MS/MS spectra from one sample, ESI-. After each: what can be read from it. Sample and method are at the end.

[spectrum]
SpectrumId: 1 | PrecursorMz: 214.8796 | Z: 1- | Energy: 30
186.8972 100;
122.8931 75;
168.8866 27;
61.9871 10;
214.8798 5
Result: Likely inorganic or metal-containing ion. Confidence 0.80. RT = 13.9 min

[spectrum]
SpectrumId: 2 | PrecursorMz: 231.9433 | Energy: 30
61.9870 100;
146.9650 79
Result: Likely inorganic or metal-containing ion. Confidence 0.80. RT = 13.9 min

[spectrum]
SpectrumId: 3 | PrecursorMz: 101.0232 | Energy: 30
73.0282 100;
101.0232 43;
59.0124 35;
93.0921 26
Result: Tentative composition C4H5O3-. Confidence 0.90. RT = 13.9 min.
Assigned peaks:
- 59.0124 C2H3O2- (C2H2O lost)
- 73.0282 C3H5O2- (CO lost)
- 101.0232 C4H5O3- (precursor)

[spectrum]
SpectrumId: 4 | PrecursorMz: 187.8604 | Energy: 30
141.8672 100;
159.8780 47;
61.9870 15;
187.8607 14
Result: Likely inorganic or metal-containing ion. Confidence 0.80. RT = 14.0 min

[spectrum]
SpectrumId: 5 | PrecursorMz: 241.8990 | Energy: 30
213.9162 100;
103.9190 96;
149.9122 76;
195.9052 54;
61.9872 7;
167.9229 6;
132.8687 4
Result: Likely inorganic or metal-containing ion. Confidence 0.80. RT = 14.0 min

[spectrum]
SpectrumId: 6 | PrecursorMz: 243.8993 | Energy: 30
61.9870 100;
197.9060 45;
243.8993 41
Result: Likely inorganic or metal-containing ion. This scan alone may not settle the call. Confidence 0.78. RT = 14.0 min

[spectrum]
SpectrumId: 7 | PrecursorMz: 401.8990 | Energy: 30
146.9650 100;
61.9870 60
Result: Probably not a sample metabolite as such: salt cluster ion, N5O15Na4-. Confidence 0.97. RT = 14.0 min

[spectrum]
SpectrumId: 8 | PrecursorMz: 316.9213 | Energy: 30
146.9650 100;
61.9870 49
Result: Likely inorganic or metal-containing ion. Confidence 0.65. RT = 14.0 min

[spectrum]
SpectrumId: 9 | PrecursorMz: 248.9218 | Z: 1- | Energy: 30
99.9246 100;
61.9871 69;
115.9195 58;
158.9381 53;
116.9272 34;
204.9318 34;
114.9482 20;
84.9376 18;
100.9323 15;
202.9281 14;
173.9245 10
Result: Likely inorganic or metal-containing ion. Confidence 0.80. RT = 14.0 min

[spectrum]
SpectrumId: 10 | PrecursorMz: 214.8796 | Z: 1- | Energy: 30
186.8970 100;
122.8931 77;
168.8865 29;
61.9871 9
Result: Likely inorganic or metal-containing ion. Confidence 0.80. RT = 14.0 min

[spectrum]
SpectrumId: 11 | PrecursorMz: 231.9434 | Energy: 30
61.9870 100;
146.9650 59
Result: Likely inorganic or metal-containing ion. Confidence 0.80. RT = 14.0 min

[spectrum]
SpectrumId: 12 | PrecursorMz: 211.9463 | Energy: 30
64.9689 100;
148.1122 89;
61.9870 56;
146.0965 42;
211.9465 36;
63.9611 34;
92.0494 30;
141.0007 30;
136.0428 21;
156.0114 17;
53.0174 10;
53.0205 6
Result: No annotation. The spectrum may be mixed. RT = 14.0 min

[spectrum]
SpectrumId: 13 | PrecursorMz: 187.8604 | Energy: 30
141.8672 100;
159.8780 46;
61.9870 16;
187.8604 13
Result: Likely inorganic or metal-containing ion. Confidence 0.80. RT = 14.0 min

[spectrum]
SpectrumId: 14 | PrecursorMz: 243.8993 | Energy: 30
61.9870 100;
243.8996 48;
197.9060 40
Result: Likely inorganic or metal-containing ion. This scan alone may not settle the call. Confidence 0.78. RT = 14.0 min

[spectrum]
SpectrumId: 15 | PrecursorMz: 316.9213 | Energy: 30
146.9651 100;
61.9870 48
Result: Probably not a sample metabolite as such: salt cluster ion, N4O12Na3-. Confidence 0.91. RT = 14.0 min

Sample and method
Organism or sample type: Arabidopsis thaliana
Mass spectrometer: Thermo Q Exactive HF hybrid Orbitrap
Material: plant tissue
Method: HILIC amide, negative mode
Study: Arabidopsis Nit1 knockout metabolomics
Accession: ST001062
